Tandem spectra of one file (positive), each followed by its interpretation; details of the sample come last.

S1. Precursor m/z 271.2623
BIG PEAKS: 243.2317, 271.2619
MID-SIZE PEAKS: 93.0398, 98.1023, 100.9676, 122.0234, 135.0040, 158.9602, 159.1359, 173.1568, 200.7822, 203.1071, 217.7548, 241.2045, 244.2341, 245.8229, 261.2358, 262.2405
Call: Likely formula C17H34O2 ([M+H]+, ion C17H35O2+). Some main peaks are unassigned, so the spectrum may be mixed. RT = 538 s

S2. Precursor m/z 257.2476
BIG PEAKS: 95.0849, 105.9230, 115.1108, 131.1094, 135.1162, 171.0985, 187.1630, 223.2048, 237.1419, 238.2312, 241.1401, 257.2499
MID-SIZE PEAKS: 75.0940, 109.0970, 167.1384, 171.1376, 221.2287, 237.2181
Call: Ion formula probably C16H33O2+. Some main peaks are unassigned, so the spectrum may be mixed. RT = 476 s

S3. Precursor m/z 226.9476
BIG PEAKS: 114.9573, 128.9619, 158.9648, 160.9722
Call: Reads as inorganic or metal-containing ion. RT = 558 s

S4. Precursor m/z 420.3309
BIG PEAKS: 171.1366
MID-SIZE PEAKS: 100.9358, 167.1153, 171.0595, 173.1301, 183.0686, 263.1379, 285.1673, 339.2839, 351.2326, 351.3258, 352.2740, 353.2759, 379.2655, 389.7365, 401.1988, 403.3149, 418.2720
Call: Ion formula probably C22H46NO6+. A better scan would help confirm this. Some main peaks are unassigned, so the spectrum may be mixed. RT = 470 s

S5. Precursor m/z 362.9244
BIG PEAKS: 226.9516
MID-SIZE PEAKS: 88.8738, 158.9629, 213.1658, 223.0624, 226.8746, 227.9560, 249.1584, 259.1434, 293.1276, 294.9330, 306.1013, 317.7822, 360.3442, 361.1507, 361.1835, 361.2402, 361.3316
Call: Reads as inorganic or metal-containing ion. A better scan would help confirm this. RT = 585 s

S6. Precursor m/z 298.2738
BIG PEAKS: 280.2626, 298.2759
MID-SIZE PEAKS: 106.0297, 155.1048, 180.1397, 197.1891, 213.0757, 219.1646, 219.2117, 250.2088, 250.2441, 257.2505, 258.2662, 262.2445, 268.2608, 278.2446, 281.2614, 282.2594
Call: Composition C18H36NO2+; not identified further. Some main peaks are unassigned, so the spectrum may be mixed. RT = 313 s

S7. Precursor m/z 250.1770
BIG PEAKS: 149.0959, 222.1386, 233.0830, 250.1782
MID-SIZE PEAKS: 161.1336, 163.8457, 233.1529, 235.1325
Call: Ion formula probably C13H25NNaO2+. Another ion of the same compound would help confirm this. RT = 293 s

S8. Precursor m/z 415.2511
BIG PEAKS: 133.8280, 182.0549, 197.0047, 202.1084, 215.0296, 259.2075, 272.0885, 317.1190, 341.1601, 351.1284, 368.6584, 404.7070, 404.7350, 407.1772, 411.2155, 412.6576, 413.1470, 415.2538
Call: Ion formula probably C18H39O10+. A better scan would help confirm this. Some main peaks are unassigned, so the spectrum may be mixed. RT = 192 s

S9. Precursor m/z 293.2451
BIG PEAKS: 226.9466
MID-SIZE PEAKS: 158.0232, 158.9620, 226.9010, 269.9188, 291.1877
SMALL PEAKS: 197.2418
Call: Ion formula probably C14H33N2O4+. A better scan would help confirm this. Some main peaks are unassigned, so the spectrum may be mixed. RT = 539 s

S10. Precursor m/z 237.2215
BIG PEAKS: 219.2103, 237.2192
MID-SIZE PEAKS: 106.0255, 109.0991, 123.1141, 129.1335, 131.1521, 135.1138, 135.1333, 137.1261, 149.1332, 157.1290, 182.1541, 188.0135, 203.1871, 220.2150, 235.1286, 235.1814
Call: Ion formula probably C16H29O+. Some main peaks are unassigned, so the spectrum may be mixed. RT = 458 s

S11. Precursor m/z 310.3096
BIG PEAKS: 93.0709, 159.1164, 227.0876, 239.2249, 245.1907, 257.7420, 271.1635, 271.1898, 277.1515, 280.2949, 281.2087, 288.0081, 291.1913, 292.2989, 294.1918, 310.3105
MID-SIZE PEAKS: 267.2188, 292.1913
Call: Ion formula probably C20H40NO+. Another ion of the same compound would help confirm this. Some main peaks are unassigned, so the spectrum may be mixed. RT = 383 s

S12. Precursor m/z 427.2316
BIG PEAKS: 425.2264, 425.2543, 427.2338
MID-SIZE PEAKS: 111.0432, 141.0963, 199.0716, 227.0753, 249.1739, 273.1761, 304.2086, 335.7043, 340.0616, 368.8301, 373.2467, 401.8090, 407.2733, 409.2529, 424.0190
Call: Ion formula probably C20H36NaO8+. Another ion of the same compound would help confirm this. Some main peaks are unassigned, so the spectrum may be mixed. RT = 279 s

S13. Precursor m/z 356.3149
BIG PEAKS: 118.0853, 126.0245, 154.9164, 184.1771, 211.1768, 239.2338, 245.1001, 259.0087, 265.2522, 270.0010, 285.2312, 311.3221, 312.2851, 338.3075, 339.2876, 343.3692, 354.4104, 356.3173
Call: Ion formula probably C21H42NO3+. Some main peaks are unassigned, so the spectrum may be mixed. RT = 467 s

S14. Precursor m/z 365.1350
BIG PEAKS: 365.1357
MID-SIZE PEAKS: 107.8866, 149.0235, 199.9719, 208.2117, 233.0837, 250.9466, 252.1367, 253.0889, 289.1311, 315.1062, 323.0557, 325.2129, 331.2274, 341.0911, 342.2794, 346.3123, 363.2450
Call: Composition C20H22NaO5+; not identified further. Another ion of the same compound would help confirm this. RT = 51 s

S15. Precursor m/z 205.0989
BIG PEAKS: 188.0695 [C11H10NO2+], 205.0976 [C11H13N2O2+ (precursor)]
MID-SIZE PEAKS: 80.9225, 91.9416, 97.0568, 118.0686, 122.9700, 130.0707, 132.0824, 142.0653 [C10H8N+], 144.0459 [C9H6NO+], 145.0533, 146.0571, 154.8920, 185.1133, 186.9574, 187.0899, 189.0731
Call: Ion formula probably C11H13N2O2+. RT = 80 s.
Structure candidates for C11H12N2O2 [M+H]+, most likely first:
- Tryptophan, NC(Cc1c[nH]c2ccccc12)C(=O)O (10%)
- other (90%)

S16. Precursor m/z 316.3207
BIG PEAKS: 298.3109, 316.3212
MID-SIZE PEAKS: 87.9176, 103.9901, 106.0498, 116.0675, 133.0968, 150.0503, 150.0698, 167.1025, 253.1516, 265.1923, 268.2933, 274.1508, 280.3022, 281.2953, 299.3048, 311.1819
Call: Ion formula probably C19H42NO2+. RT = 375 s

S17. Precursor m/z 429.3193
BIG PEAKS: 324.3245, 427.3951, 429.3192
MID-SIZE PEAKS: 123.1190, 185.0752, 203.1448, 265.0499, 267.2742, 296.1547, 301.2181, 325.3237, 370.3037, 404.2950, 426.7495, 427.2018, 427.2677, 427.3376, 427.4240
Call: Ion formula probably C22H46NaO6+. Another ion of the same compound would help confirm this. Some main peaks are unassigned, so the spectrum may be mixed. RT = 408 s

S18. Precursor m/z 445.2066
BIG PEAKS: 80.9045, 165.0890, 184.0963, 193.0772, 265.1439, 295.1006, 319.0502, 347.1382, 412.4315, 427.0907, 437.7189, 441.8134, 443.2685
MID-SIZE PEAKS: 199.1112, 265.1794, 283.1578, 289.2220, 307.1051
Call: Ion formula probably C21H33O10+. A better scan would help confirm this. Some main peaks are unassigned, so the spectrum may be mixed. RT = 183 s

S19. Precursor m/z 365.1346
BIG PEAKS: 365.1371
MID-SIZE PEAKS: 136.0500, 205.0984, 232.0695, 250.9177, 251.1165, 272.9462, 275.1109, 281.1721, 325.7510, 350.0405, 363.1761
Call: Ion formula probably C20H22NaO5+. Another ion of the same compound would help confirm this. RT = 108 s

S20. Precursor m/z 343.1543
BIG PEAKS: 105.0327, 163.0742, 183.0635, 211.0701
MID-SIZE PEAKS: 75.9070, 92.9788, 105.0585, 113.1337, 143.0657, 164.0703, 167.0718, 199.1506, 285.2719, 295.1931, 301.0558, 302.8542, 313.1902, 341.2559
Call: Ion formula probably C20H23O5+. A better scan would help confirm this. Some main peaks are unassigned, so the spectrum may be mixed. RT = 60 s

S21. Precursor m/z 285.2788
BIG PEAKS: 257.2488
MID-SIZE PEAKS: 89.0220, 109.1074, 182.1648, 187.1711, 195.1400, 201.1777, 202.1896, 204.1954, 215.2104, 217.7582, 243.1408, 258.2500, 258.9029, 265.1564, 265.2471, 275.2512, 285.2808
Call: [M+H]+ of C18H36O2; a weak lead is ethyl hexadecanoate, CCCCCCCCCCCCCCCC(=O)OCC or something close to it. Some main peaks are unassigned, so the spectrum may be mixed. RT = 557 s

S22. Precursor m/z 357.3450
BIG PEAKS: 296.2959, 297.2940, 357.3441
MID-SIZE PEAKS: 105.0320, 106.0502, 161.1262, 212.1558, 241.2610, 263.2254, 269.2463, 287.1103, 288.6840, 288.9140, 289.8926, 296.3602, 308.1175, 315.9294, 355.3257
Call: Ion formula probably C21H45N2O2+. Another ion of the same compound would help confirm this. Some main peaks are unassigned, so the spectrum may be mixed. RT = 374 s

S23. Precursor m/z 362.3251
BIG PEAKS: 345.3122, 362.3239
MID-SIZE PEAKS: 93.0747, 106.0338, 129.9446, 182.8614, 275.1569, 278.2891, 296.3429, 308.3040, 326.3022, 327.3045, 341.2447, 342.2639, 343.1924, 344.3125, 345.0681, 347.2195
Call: Ion formula probably C20H44NO4+. Another ion of the same compound would help confirm this. Some main peaks are unassigned, so the spectrum may be mixed. RT = 345 s

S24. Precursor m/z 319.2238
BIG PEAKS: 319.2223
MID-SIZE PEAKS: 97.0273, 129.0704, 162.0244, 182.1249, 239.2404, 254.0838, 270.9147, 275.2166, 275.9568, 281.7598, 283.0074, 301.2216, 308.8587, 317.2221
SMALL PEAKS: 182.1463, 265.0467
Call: Ion formula probably C18H32NaO3+. Another ion of the same compound would help confirm this. RT = 410 s

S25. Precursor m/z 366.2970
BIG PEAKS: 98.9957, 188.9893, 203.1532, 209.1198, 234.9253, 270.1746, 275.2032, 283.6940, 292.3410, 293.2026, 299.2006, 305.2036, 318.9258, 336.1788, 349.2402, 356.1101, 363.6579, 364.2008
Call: Ion formula probably C20H41NNaO3+. Another ion of the same compound would help confirm this. RT = 347 s

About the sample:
Source: Homo sapiens
MS platform: maXis
Extract: ethanol-water (1:1)
Material: skin swab
Clinical group: healthy
Method: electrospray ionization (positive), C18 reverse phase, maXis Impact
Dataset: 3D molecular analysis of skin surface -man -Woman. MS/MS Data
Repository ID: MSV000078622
